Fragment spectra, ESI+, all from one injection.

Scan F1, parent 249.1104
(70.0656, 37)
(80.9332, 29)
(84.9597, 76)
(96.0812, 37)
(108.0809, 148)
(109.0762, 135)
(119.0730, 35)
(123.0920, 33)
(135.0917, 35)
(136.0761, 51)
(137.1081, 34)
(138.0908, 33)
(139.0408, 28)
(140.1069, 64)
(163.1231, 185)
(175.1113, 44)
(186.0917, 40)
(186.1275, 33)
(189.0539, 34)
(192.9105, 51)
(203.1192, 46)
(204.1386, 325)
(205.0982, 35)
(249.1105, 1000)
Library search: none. No confident formula. Losses from the precursor: C2H2O3 to 175.1113. Low-mass fragments fit 140.1069 C8H14NO+, 123.0920 C7H11N2+, 109.0762 C6H9N2+, 108.0809 C7H10N+, 96.0812 C6H10N+, 70.0656 C4H8N+. tR 128 s.

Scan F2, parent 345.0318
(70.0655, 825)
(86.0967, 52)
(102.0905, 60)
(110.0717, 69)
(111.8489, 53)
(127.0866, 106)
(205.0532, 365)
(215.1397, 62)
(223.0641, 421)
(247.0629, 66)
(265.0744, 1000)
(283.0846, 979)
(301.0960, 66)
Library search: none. No confident formula. Losses from the precursor: SO3 to 265.0744. Low-mass fragments fit 127.0866 C6H11N2O+, 86.0967 C5H12N+, 70.0655 C4H8N+. tR 129 s.

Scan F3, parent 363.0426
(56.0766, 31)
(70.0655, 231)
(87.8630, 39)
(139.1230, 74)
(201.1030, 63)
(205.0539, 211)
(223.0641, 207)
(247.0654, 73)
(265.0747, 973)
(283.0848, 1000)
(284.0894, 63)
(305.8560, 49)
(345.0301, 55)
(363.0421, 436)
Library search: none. Candidate ion formulas, none certain: C11H15N4O6S2+ (70% of fragment height). Low-mass fragments fit 139.1230 C8H15N2+, 70.0655 C4H8N+. tR 128 s.

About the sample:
Species: Homo sapiens
Mass spectrometer: Q Exactive
Material: saliva
Extract: 80% methanol
Time: 19:00 h
Study: SEED - Saliva Dataset
Accession: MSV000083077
